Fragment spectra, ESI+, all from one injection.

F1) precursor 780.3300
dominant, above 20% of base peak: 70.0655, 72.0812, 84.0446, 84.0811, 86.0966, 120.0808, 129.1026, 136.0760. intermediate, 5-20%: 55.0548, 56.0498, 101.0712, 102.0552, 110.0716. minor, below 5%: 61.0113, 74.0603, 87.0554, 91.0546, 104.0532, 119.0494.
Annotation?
Fragments with one fitting formula: 136.0760 C8H10NO+, 120.0808 C8H10N+, 110.0716 C5H8N3+, 102.0552 C4H8NO2+, 101.0712 C4H9N2O+, 86.0966 C5H12N+, 84.0811 C5H10N+, 84.0446 C4H6NO+, 72.0812 C4H10N+, 70.0655 C4H8N+, 56.0498 C3H6N+, 55.0548 C4H7+. Often a marker: 136.0760 (tyrosine immonium), 120.0808 (phenylalanine immonium), 110.0716 (histidine immonium); isomers are possible. Retention 322 s.

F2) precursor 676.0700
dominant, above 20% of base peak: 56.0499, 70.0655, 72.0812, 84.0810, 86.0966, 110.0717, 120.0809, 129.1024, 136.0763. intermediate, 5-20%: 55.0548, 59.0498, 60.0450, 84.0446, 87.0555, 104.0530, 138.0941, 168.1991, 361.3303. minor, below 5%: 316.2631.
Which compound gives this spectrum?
Fragments with one fitting formula: 136.0763 C8H10NO+, 120.0809 C8H10N+, 110.0717 C5H8N3+, 87.0555 C3H7N2O+, 86.0966 C5H12N+, 84.0810 C5H10N+, 84.0446 C4H6NO+, 72.0812 C4H10N+, 70.0655 C4H8N+, 60.0450 C2H6NO+, 59.0498 C3H7O+, 56.0499 C3H6N+, 55.0548 C4H7+. Often a marker: 136.0763 (tyrosine immonium), 120.0809 (phenylalanine immonium), 110.0717 (histidine immonium); isomers are possible. Retention 319 s.

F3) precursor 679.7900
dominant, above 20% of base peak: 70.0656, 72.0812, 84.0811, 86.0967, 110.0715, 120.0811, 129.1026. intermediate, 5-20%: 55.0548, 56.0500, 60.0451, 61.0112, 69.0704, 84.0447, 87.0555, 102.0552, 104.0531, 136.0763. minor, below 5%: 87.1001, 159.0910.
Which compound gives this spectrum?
Fragments with one fitting formula: 136.0763 C8H10NO+, 120.0811 C8H10N+, 110.0715 C5H8N3+, 102.0552 C4H8NO2+, 87.0555 C3H7N2O+, 86.0967 C5H12N+, 84.0811 C5H10N+, 84.0447 C4H6NO+, 72.0812 C4H10N+, 70.0656 C4H8N+, 69.0704 C5H9+, 60.0451 C2H6NO+, 56.0500 C3H6N+, 55.0548 C4H7+. Often a marker: 136.0763 (tyrosine immonium), 120.0811 (phenylalanine immonium), 110.0715 (histidine immonium); isomers are possible. Retention 287 s.

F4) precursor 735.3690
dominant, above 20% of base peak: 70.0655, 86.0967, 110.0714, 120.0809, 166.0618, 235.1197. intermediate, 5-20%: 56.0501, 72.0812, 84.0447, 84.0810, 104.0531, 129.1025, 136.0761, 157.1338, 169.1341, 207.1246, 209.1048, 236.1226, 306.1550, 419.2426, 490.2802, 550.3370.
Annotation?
Fragments with one fitting formula: 169.1341 C9H17N2O+, 157.1338 C8H17N2O+, 136.0761 C8H10NO+, 120.0809 C8H10N+, 110.0714 C5H8N3+, 86.0967 C5H12N+, 84.0810 C5H10N+, 84.0447 C4H6NO+, 72.0812 C4H10N+, 70.0655 C4H8N+, 56.0501 C3H6N+. Often a marker: 120.0809 (phenylalanine immonium), 110.0714 (histidine immonium), 86.0967 (leucine or isoleucine immonium); isomers are possible. Retention 181 s.

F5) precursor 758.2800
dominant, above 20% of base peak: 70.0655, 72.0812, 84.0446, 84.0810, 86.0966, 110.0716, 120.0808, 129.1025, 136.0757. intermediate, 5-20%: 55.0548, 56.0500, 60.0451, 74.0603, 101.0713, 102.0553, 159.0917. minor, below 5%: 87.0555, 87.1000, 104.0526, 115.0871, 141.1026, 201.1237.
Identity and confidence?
Fragments with one fitting formula: 159.0917 C10H11N2+, 136.0757 C8H10NO+, 120.0808 C8H10N+, 110.0716 C5H8N3+, 102.0553 C4H8NO2+, 101.0713 C4H9N2O+, 86.0966 C5H12N+, 84.0810 C5H10N+, 84.0446 C4H6NO+, 74.0603 C3H8NO+, 72.0812 C4H10N+, 70.0655 C4H8N+, 60.0451 C2H6NO+, 56.0500 C3H6N+, 55.0548 C4H7+. Often a marker: 136.0757 (tyrosine immonium), 120.0808 (phenylalanine immonium), 110.0716 (histidine immonium); isomers are possible. Retention 268 s.

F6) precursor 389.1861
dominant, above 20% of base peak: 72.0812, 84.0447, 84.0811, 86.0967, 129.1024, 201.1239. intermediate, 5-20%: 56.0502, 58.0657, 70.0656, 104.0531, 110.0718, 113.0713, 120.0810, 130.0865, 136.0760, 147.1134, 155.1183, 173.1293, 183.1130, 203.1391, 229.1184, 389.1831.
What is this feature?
Tentative formulas, best first: C24H25N2O3+, score 0.85; C16H29N4O5S+, score 0.14. Top candidate: [M+H]+ of C24H24N2O3. If C24H25N2O3+: assigned ions: 201.1239 C9H17N2O3+, 183.1130 C9H15N2O2+, 173.1293 C8H17N2O2+, 155.1183 C8H15N2O+, 147.1134 C6H15N2O2+, 136.0760 C8H10NO+, 130.0865 C6H12NO2+, 120.0810 C8H10N+, 113.0713 C5H9N2O+, 86.0967 C5H12N+, 84.0811 C5H10N+, 84.0447 C4H6NO+, 72.0812 C4H10N+, 70.0656 C4H8N+, 58.0657 C3H8N+, 56.0502 C3H6N+. Retention 123 s.

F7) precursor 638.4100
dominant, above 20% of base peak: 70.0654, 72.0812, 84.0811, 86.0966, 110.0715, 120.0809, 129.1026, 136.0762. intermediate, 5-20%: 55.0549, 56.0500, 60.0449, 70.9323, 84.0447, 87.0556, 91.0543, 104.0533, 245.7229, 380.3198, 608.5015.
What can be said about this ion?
Fragments with one fitting formula: 136.0762 C8H10NO+, 120.0809 C8H10N+, 110.0715 C5H8N3+, 91.0543 C7H7+, 87.0556 C3H7N2O+, 86.0966 C5H12N+, 84.0811 C5H10N+, 84.0447 C4H6NO+, 72.0812 C4H10N+, 70.0654 C4H8N+, 60.0449 C2H6NO+, 56.0500 C3H6N+, 55.0549 C4H7+. Often a marker: 136.0762 (tyrosine immonium), 120.0809 (phenylalanine immonium), 110.0715 (histidine immonium); isomers are possible. Retention 321 s.

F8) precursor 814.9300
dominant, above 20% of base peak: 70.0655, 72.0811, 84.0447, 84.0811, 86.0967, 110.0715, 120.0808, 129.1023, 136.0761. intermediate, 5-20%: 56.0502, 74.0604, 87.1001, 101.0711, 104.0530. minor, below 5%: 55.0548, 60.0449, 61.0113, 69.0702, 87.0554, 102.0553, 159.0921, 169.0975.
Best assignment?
Fragments with one fitting formula: 136.0761 C8H10NO+, 120.0808 C8H10N+, 110.0715 C5H8N3+, 101.0711 C4H9N2O+, 86.0967 C5H12N+, 84.0811 C5H10N+, 84.0447 C4H6NO+, 74.0604 C3H8NO+, 72.0811 C4H10N+, 70.0655 C4H8N+, 56.0502 C3H6N+. Often a marker: 136.0761 (tyrosine immonium), 120.0808 (phenylalanine immonium), 110.0715 (histidine immonium); isomers are possible. Retention 301 s.

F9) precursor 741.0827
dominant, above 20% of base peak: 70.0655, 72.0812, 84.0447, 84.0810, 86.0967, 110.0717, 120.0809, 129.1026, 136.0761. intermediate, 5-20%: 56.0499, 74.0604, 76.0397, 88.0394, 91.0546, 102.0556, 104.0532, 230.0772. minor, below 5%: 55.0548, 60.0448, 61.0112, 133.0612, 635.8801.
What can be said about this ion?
Fragments with one fitting formula: 136.0761 C8H10NO+, 120.0809 C8H10N+, 110.0717 C5H8N3+, 102.0556 C4H8NO2+, 91.0546 C7H7+, 88.0394 C3H6NO2+, 86.0967 C5H12N+, 84.0810 C5H10N+, 84.0447 C4H6NO+, 76.0397 C2H6NO2+, 74.0604 C3H8NO+, 72.0812 C4H10N+, 70.0655 C4H8N+, 56.0499 C3H6N+. Often a marker: 136.0761 (tyrosine immonium), 120.0809 (phenylalanine immonium), 110.0717 (histidine immonium); isomers are possible. Retention 319 s.

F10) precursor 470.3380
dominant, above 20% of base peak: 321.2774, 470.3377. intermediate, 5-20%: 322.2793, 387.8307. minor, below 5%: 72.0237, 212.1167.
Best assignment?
Tentative formulas, best first: C28H44N3O3+, score 0.08. Retention 450 s.

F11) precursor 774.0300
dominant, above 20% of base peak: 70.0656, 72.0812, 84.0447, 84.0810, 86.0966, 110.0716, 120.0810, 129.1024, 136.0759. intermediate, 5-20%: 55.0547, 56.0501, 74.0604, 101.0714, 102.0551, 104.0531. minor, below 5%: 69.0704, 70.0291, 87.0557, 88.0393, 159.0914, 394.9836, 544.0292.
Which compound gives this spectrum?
Fragments with one fitting formula: 136.0759 C8H10NO+, 120.0810 C8H10N+, 110.0716 C5H8N3+, 102.0551 C4H8NO2+, 101.0714 C4H9N2O+, 86.0966 C5H12N+, 84.0810 C5H10N+, 84.0447 C4H6NO+, 74.0604 C3H8NO+, 72.0812 C4H10N+, 70.0656 C4H8N+, 56.0501 C3H6N+, 55.0547 C4H7+. Often a marker: 136.0759 (tyrosine immonium), 120.0810 (phenylalanine immonium), 110.0716 (histidine immonium); isomers are possible. Retention 309 s.

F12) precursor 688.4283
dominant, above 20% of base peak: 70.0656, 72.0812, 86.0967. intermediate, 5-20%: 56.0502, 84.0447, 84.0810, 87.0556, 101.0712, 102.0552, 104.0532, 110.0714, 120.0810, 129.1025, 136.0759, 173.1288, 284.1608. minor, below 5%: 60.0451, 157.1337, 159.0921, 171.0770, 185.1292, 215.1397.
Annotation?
Fragments with one fitting formula: 173.1288 C8H17N2O2+, 136.0759 C8H10NO+, 120.0810 C8H10N+, 110.0714 C5H8N3+, 102.0552 C4H8NO2+, 101.0712 C4H9N2O+, 87.0556 C3H7N2O+, 86.0967 C5H12N+, 84.0810 C5H10N+, 84.0447 C4H6NO+, 72.0812 C4H10N+, 70.0656 C4H8N+, 56.0502 C3H6N+. Often a marker: 120.0810 (phenylalanine immonium), 86.0967 (leucine or isoleucine immonium), 70.0656 (proline immonium); isomers are possible. Tentative formulas, best first: C36H58N5O8+, score 0.17. Retention 207 s.

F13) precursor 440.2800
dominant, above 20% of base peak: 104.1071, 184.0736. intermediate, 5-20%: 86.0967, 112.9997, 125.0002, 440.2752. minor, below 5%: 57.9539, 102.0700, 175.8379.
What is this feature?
Ion formula C20H43NO7P+; adduct and structure open. Class: Glycerophospholipids. (p = 1.00). Retention 302 s.
Annotated peaks: 86.0967 C5H12N+; 104.1071 C5H14NO+; 112.9997 CH6O4P+; 125.0002 C2H6O4P+; 184.0736 C5H15NO4P+; 440.2752 C20H43NO7P+ (precursor)

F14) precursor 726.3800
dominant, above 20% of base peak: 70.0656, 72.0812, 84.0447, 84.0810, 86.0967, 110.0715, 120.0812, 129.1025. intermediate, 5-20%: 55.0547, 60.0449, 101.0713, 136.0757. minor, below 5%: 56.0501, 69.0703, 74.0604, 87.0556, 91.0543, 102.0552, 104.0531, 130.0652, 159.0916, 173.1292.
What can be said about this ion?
Fragments with one fitting formula: 136.0757 C8H10NO+, 120.0812 C8H10N+, 110.0715 C5H8N3+, 101.0713 C4H9N2O+, 86.0967 C5H12N+, 84.0810 C5H10N+, 84.0447 C4H6NO+, 72.0812 C4H10N+, 70.0656 C4H8N+, 60.0449 C2H6NO+, 55.0547 C4H7+. Often a marker: 136.0757 (tyrosine immonium), 120.0812 (phenylalanine immonium), 110.0715 (histidine immonium); isomers are possible. Retention 265 s.

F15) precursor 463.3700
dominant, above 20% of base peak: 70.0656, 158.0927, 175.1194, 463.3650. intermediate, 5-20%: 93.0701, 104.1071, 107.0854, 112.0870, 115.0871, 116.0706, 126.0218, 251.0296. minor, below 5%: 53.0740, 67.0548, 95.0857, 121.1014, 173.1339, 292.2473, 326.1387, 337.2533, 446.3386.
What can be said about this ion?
Fragments with one fitting formula: 158.0927 C6H12N3O2+, 121.1014 C9H13+, 116.0706 C5H10NO2+, 115.0871 C5H11N2O+, 112.0870 C5H10N3+, 107.0854 C8H11+, 104.1071 C5H14NO+, 95.0857 C7H11+, 93.0701 C7H9+, 70.0656 C4H8N+, 67.0548 C5H7+. Often a marker: 70.0656 (proline immonium); isomers are possible. Retention 363 s.

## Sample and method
Species: Mus musculus
Acquired on: Q Exactive
Study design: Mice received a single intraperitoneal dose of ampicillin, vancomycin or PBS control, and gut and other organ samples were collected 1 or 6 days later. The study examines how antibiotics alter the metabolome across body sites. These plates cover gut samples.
Sample: material: colon; extract: methanol-water (1:1); method: reverse phase C18, positive ESI, Q Exactive
Study: ABX 3D Mouse Plates 1-16
Tags: 3DMouse
MassIVE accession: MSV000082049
